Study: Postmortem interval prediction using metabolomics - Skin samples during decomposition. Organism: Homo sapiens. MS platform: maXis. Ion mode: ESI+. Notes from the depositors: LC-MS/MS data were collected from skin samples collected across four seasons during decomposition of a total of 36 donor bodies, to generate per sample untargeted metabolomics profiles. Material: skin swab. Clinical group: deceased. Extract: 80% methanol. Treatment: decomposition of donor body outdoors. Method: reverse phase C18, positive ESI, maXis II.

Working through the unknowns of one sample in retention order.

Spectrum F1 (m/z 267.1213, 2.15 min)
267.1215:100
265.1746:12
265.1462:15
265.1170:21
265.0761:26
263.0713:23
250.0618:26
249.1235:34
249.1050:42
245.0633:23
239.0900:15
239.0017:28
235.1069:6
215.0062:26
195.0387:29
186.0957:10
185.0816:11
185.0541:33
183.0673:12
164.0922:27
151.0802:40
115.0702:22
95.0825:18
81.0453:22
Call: Neutral losses: C2H4 to 239.0900. By mass alone: 81.0453 C4H5N2+.

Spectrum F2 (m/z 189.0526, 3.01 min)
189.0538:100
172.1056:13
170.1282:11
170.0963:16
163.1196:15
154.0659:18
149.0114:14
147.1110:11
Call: Best ion formula, uncertain: C9H10NaO3+. Another ion of the same compound would help confirm this.

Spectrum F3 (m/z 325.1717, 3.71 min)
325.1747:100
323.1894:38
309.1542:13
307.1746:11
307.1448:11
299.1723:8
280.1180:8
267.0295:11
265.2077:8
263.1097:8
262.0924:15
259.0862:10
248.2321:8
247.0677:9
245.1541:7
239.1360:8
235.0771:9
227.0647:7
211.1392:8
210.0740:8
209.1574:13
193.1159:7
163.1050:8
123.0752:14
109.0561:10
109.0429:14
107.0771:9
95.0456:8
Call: Best ion formula, uncertain: C20H22FN2O+.

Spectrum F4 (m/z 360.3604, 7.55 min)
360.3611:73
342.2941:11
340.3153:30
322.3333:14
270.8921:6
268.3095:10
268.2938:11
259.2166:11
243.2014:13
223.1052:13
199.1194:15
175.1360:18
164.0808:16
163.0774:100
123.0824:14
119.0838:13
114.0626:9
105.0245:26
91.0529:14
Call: Best ion formula, uncertain: C25H46N+. A better scan would help confirm this. Much of the strong signal is not assigned to this ion.
